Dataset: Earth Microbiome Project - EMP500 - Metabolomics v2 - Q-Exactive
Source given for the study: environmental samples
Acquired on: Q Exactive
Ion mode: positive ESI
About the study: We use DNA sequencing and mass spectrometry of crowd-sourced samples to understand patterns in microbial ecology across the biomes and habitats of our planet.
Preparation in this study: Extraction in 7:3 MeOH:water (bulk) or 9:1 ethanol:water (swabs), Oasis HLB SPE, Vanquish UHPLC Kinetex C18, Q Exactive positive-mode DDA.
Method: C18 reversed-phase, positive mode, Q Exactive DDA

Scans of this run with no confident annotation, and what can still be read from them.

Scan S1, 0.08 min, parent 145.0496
big peaks (over 20%): 122.0193, 99.0442 [C5H7O2+ loss of CH2O2], 71.0495 [C4H7O+ loss of C2H2O3]
mid-size peaks (5 to 20%): 127.0390 [C6H7O3+ loss of H2O], 145.0497 [C6H9O4+ (precursor)], 97.0078, 81.0337 [C5H5O+ loss of CH2O2 + H2O], 85.0287 [C4H5O2+ loss of C2H4O2], 121.9663
small peaks (up to 5%): 53.0391 [C4H5+ loss of C2H4O4], 83.0131, 57.0340, 104.0090, 84.9598, 55.0184
Call: Ion formula C6H9O4+; adduct and structure open. Estimated probability 0.99.

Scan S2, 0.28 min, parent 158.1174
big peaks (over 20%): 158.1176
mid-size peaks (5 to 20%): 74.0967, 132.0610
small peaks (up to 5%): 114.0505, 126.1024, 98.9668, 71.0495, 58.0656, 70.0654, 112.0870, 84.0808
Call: Ion formula probably C8H16NO2+.

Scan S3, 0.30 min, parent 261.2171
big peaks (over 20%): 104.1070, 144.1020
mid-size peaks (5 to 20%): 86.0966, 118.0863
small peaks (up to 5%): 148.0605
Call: Tentative formulas, best first: C13H29N2O3+ (85% of fragment height). If right, neutral C13H28N2O3, [M+H]+. Assuming C13H29N2O3+: assigned ions: 144.1020 C7H14NO2+, 118.0863 C5H12NO2+, 104.1070 C5H14NO+, 86.0966 C5H12N+.

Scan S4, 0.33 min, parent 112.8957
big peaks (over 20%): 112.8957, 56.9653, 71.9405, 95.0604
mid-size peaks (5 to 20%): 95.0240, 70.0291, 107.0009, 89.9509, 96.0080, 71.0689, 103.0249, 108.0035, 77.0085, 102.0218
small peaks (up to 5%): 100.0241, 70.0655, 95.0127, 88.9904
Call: Unassigned.

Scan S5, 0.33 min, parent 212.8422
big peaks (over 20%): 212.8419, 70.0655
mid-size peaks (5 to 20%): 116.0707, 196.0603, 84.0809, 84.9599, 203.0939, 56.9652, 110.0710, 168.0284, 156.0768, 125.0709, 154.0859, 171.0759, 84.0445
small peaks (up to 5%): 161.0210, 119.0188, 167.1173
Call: Unassigned.

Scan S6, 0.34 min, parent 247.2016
big peaks (over 20%): 104.1070 [C5H14NO+]
mid-size peaks (5 to 20%): 86.0966 [C5H12N+], 72.0811 [C4H10N+], 118.0863 [C5H12NO2+]
small peaks (up to 5%): 148.0604, 130.0974
Call: Ion formula probably C12H27N2O3+. Estimated probability 0.70.

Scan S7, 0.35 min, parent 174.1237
big peaks (over 20%): 174.1242 [C7H16N3O2+ (precursor)]
mid-size peaks (5 to 20%): 87.0441 [C4H7O2+ loss of C3H9N3], 114.0549 [C5H8NO2+ loss of C2H8N2], 58.0656 [C3H8N+], 71.0607 [C3H7N2+], 128.0705 [C6H10NO2+ loss of CH6N2], 59.0734, 104.0706 [C4H10NO2+ loss of C3H6N2], 86.0601 [C4H8NO+ loss of C3H8N2O], 60.0812 [C3H10N+]
small peaks (up to 5%): 88.0870 [C3H10N3+ loss of C4H6O2], 128.1068, 115.0946, 157.1173, 82.0653 [C5H8N+ loss of C2H8N2O2], 114.0913 [C6H12NO+ loss of CH4N2O], 156.1151, 114.1107
Call: C7H16N3O2+; most likely C7H15N3O2 as [M+H]+. No structure assigned. Likely class: Carboxylic acids and derivatives. Estimated probability 0.78.

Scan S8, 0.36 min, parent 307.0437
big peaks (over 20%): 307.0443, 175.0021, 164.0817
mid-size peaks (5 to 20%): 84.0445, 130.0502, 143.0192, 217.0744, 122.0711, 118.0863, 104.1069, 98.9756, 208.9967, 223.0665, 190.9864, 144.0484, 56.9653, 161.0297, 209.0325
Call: Neutral losses: C5H8O4 to 175.0021. Low-mass fragments fit 130.0502 C5H8NO3+, 122.0711 C6H8N3+, 104.1069 C5H14NO+, 84.0445 C4H6NO+. Commonly read as 84.0445 (glutamate or glutamine fragment), though other structures fit. Tentative formulas, best first: C8H12N4O7P+ (61% of fragment height).
